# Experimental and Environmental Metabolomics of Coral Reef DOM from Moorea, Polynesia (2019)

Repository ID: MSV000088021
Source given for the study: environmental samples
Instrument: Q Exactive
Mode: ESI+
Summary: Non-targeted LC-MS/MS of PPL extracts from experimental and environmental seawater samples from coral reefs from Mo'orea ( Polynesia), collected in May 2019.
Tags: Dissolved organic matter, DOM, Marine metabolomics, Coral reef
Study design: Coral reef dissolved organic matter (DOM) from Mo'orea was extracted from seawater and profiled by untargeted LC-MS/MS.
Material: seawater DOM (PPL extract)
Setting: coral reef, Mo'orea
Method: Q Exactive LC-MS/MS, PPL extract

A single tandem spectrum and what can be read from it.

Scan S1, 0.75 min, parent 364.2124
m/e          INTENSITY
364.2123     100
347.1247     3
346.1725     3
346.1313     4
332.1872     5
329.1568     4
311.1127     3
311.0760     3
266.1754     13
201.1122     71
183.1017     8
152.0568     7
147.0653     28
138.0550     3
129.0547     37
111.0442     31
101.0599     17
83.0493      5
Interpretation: Tentative formulas, best first: C20H30NO5+ (score 0.54, explains 69%). If C20H30NO5+: assigned ions: 266.1754 C15H24NO3+, 201.1122 C10H17O4+, 183.1017 C10H15O3+, 147.0653 C6H11O4+, 129.0547 C6H9O3+, 111.0442 C6H7O2+, 101.0599 C5H9O2+, 83.0493 C5H7O+.
